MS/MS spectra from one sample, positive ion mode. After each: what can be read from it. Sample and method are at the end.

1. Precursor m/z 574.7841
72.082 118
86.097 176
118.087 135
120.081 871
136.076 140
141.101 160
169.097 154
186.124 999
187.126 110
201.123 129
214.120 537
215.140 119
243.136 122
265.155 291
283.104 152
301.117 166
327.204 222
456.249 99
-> Fragments with one fitting formula: 136.076 C8H10NO+, 120.081 C8H10N+, 118.087 C5H12NO2+, 86.097 C5H12N+, 72.082 C4H10N+. Often a marker: 120.081 (phenylalanine immonium), 86.097 (leucine or isoleucine immonium); isomers are possible. No confident formula. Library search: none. RT = 3.8 min

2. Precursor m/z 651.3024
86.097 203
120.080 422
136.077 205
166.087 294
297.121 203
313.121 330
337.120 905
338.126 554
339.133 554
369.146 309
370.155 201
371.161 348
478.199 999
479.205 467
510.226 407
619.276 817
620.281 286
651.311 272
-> Ion C34H43N4O9+, likely [M+H]+ of C34H42N4O9; structure open. RT = 4.1 min.
Ranked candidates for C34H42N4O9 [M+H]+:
  0.17 COC(=O)C1C(=O)c2c([nH]c(CC3NC(=O)C(C)=C3CCO)c2C)C1c1[nH]c(CC2NC(=O)C(CCO)=C2C)c(C)c1CCC(=O)O (in silico)
  0.83 something else
Annotated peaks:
  m/z 86.097 C5H12N+
  m/z 120.080 C8H10N+
  m/z 136.077 C8H10NO+
  m/z 166.087 C9H12NO2+
  m/z 297.121 C12H17N4O5+
  m/z 313.121 C17H17N2O4+
  m/z 337.120 C19H17N2O4+
  m/z 338.126 C16H20NO7+
  m/z 339.133 C14H19N4O6+
  m/z 369.146 C20H21N2O5+
  m/z 370.155 C20H22N2O5+•
  m/z 371.161 C20H23N2O5+
  m/z 478.199 C26H28N3O6+
  m/z 510.226 C27H32N3O7+
  m/z 651.311 precursor

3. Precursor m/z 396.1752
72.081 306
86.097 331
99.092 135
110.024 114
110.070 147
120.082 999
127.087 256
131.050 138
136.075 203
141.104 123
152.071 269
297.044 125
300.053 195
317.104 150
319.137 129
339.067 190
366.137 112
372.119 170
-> Fragments with one fitting formula: 127.087 C6H11N2O+, 120.082 C8H10N+, 110.024 C5H4NO2+, 99.092 C5H11N2+, 86.097 C5H12N+, 72.081 C4H10N+. Often a marker: 120.082 (phenylalanine immonium), 86.097 (leucine or isoleucine immonium); isomers are possible. No confident formula. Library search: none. RT = 3.8 min

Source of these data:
Organism or sample type: Mus musculus
Acquired on: maXis
Preparation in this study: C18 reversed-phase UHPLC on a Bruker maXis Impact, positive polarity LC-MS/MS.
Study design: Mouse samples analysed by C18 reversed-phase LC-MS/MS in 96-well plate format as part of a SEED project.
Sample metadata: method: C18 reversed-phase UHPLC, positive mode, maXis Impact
Title: SEED - select analysis files
Tags: SEED
